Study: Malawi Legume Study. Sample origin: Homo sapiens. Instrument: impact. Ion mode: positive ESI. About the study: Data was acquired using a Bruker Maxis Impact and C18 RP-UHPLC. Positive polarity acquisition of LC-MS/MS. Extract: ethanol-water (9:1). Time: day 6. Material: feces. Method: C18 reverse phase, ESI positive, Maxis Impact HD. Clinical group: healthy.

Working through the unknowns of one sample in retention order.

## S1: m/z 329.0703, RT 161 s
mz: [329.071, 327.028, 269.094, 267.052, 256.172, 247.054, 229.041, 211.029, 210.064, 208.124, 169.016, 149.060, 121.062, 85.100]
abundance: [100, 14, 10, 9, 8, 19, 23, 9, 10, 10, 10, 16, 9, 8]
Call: Low-mass fragments fit 85.100 C6H13+.

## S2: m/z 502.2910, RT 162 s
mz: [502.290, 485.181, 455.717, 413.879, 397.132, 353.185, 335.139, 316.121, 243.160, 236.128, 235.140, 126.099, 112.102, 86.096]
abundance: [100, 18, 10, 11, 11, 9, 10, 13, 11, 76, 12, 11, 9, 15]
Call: Tentative composition C27H40N3O6+. A better scan would help confirm this.

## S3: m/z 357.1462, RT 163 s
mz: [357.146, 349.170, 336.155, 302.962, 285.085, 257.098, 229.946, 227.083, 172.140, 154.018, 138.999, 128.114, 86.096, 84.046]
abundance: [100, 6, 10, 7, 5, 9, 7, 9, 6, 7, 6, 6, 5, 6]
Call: Tentative composition C19H21N2O5+. A better scan would help confirm this.

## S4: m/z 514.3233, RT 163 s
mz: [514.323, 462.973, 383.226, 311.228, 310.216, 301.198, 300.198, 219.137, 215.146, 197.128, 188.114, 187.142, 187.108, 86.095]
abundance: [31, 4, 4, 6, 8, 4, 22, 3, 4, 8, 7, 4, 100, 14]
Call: Ion C24H44N5O7+, likely [M+H]+ of C24H43N5O7; structure open.
Peaks: m/z 86.095 C5H12N+; m/z 187.108 C8H15N2O3+; m/z 197.128 C10H17N2O2+; m/z 310.216 C21H28NO+; m/z 311.228 C12H31N4O5+; m/z 383.226 C18H31N4O5+; m/z 514.323 precursor

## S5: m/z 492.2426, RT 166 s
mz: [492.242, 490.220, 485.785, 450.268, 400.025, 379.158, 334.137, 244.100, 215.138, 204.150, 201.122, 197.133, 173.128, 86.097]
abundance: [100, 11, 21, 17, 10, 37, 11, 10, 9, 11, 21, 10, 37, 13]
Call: Low-mass fragments fit 86.097 C5H12N+. Often a marker: 86.097 (leucine or isoleucine immonium); isomers are possible.

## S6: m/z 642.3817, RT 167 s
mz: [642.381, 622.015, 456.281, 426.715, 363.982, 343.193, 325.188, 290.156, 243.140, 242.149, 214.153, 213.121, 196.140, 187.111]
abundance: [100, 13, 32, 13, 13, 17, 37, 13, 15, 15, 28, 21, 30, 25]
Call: Ion C29H52N7O9+, likely [M+H]+ of C29H51N7O9; structure open. A better scan would help confirm this.
Peaks: m/z 187.111 C13H15O+; m/z 196.140 C5H18N5O3+; m/z 242.149 C11H20N3O3+; m/z 290.156 C9H20N7O4+; m/z 642.381 precursor

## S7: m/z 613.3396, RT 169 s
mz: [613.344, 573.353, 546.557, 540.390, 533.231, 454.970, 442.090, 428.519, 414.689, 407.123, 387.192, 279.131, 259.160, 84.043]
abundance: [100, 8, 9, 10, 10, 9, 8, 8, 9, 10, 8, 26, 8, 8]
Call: The ion is C26H54NaO14+. Another ion of the same compound would help confirm this.

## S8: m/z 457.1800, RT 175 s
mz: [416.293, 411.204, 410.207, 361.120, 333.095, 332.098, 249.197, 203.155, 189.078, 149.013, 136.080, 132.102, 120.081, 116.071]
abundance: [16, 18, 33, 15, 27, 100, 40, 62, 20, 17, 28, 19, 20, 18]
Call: Low-mass fragments fit 120.081 C8H10N+, 116.071 C5H10NO2+. Often a marker: 120.081 (phenylalanine immonium); isomers are possible.

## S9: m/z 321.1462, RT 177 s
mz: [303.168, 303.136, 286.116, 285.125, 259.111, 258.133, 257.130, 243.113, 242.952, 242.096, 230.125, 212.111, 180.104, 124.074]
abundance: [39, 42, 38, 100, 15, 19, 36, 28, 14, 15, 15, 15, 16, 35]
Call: Tentative composition C16H21N2O5+. A better scan would help confirm this.

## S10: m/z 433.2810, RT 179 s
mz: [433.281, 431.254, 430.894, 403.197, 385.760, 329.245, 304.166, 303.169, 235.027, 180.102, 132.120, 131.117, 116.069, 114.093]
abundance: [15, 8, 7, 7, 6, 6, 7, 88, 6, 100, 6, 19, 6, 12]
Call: Tentative composition C23H37N4O4+.
Peaks: m/z 131.117 C6H15N2O+; m/z 180.102 C10H14NO2+; m/z 303.169 C17H23N2O3+; m/z 433.281 precursor

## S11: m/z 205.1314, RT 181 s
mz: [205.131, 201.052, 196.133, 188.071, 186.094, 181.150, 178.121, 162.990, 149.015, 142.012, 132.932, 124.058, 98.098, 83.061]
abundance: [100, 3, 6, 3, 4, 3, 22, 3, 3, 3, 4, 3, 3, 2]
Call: The ion is C10H18N2NaO+. A better scan would help confirm this.

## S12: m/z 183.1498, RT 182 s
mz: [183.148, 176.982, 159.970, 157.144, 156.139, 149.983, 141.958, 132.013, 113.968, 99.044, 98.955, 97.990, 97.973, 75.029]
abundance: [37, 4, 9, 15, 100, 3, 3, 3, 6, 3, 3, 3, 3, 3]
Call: Ion C10H19N2O+, likely [M+H]+ of C10H18N2O; structure open. A better scan would help confirm this.
Peaks: m/z 156.139 C9H18NO+ loss of HCN; m/z 183.148 precursor

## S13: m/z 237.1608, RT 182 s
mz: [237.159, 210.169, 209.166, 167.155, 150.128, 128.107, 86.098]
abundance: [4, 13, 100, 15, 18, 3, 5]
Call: Tentative composition C13H21N2O2+. A better scan would help confirm this.
Peaks: m/z 150.128 C10H16N+ loss of C3H5NO2; m/z 167.155 C10H19N2+ loss of C3H2O2; m/z 209.166 C12H21N2O+ loss of CO; m/z 237.159 precursor

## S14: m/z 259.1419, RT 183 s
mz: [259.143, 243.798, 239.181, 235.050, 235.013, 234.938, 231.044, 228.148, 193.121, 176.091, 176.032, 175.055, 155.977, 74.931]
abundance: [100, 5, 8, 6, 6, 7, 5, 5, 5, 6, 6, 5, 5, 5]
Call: Tentative composition C13H20N2NaO2+. Another ion of the same compound would help confirm this.

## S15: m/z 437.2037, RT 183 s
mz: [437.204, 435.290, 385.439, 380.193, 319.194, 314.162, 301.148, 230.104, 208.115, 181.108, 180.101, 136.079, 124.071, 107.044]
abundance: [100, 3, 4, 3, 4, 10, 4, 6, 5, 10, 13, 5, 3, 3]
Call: Tentative composition C23H30N2NaO5+. A better scan would help confirm this.
Peaks: m/z 107.044 C2H7N2O3+; m/z 180.101 C10H14NO2+; m/z 181.108 C7H17O5+; m/z 437.204 precursor

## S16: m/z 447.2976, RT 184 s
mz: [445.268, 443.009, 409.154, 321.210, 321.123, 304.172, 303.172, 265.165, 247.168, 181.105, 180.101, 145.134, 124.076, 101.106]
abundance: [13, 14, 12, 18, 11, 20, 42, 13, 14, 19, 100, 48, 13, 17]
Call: Low-mass fragments fit 145.134 C7H17N2O+, 101.106 C5H13N2+.

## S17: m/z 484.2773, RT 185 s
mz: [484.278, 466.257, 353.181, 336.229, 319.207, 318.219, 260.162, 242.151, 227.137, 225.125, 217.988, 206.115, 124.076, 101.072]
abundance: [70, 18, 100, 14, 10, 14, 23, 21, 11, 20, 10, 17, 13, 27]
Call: Tentative composition C27H38N3O5+. A better scan would help confirm this.

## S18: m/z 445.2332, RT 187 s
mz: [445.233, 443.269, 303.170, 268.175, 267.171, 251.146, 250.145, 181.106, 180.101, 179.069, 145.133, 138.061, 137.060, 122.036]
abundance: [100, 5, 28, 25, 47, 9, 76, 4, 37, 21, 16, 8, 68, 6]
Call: Tentative composition C24H33N2O6+.
Peaks: m/z 137.060 C8H9O2+; m/z 145.133 C7H17N2O+; m/z 179.069 C10H11O3+; m/z 180.101 C10H14NO2+; m/z 250.145 C14H20NO3+; m/z 267.171 C14H23N2O3+; m/z 268.175 C11H26NO6+; m/z 303.170 C17H23N2O3+; m/z 445.233 precursor
Possible structures for C24H32N2O6 [M+H]+ (probability): JBIR-94, COc1cc(CCC(=O)NCCCCNC(=O)CCc2ccc(O)c(OC)c2)ccc1O, p=0.39; not listed, p=0.61

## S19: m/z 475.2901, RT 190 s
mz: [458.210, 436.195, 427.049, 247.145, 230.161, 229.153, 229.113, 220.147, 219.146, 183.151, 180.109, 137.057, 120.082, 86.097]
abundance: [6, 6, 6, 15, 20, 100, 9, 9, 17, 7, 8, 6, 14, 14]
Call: Tentative composition C25H39N4O5+.
Peaks: m/z 86.097 C5H12N+; m/z 229.153 C11H21N2O3+; m/z 247.145 C14H19N2O2+

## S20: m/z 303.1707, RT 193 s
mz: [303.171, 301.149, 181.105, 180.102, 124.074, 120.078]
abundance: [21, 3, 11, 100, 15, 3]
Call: Ion C17H23N2O3+, likely [M+H]+ of C17H22N2O3; structure open. A better scan would help confirm this.
Peaks: m/z 124.074 C7H10NO+; m/z 180.102 C10H14NO2+; m/z 303.171 precursor

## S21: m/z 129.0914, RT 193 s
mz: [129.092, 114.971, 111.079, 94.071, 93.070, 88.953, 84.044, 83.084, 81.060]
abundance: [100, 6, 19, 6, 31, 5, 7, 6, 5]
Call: Ion C7H13O2+, likely [M+H]+ of C7H12O2; structure open.
Peaks: m/z 93.070 C7H9+ loss of 2 H2O; m/z 111.079 C7H11O+ loss of H2O; m/z 129.092 precursor

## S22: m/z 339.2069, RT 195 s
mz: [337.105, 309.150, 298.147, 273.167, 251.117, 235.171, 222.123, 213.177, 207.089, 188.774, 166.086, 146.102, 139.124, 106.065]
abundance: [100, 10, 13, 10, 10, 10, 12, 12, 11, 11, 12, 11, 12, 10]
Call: Tentative composition C21H27N2O2+. Some main peaks are unassigned, so the spectrum may be mixed.

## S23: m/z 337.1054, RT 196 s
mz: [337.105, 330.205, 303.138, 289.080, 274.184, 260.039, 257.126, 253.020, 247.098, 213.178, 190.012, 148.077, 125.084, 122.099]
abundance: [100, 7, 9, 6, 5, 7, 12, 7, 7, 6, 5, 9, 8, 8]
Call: The ion is C18H18NaO5+. Another ion of the same compound would help confirm this.

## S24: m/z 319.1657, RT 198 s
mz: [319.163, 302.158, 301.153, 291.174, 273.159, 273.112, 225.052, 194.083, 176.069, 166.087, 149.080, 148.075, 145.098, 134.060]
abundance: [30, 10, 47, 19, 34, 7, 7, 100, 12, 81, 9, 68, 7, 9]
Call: Ion C17H23N2O4+, likely [M+H]+ of C17H22N2O4; structure open.
Peaks: m/z 134.060 C8H8NO+; m/z 145.098 C6H13N2O2+; m/z 148.075 C9H10NO+; m/z 166.087 C9H12NO2+; m/z 273.112 C16H17O4+ loss of CH6N2; m/z 273.159 C16H21N2O2+ loss of CH2O2; m/z 301.153 C17H21N2O3+ loss of H2O; m/z 319.163 precursor

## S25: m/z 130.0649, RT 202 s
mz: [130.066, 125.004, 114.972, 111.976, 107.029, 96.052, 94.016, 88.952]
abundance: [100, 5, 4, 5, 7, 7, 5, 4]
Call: Tentative composition C9H8N+. A better scan would help confirm this.

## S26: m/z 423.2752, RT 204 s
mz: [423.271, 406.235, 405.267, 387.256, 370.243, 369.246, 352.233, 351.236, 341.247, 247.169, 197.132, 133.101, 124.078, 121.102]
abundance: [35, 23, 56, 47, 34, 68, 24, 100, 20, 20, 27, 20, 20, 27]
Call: Low-mass fragments fit 133.101 C10H13+, 121.102 C9H13+.

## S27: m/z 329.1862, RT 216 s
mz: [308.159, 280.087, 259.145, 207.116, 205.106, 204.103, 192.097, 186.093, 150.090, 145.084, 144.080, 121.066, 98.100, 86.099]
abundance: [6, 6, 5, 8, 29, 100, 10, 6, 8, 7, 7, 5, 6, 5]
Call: Ion C19H25N2O3+, likely [M+H]+ of C19H24N2O3; structure open.

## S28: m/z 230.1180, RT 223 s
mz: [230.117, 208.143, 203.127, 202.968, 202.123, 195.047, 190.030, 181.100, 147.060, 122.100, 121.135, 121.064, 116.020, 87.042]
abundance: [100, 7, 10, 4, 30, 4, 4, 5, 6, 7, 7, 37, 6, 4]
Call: Ion C14H16NO2+, likely [M+H]+ of C14H15NO2; structure open.
Peaks: m/z 121.064 C8H9O+; m/z 202.123 C13H16NO+ loss of CO; m/z 230.117 precursor

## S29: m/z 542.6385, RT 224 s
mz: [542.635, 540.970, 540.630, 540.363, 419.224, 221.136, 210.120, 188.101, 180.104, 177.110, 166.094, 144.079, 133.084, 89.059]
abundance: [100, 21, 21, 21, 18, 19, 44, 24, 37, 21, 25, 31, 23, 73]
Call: Low-mass fragments fit 89.059 C4H9O2+. Often a marker: 89.059 (polyethylene glycol unit); isomers are possible.
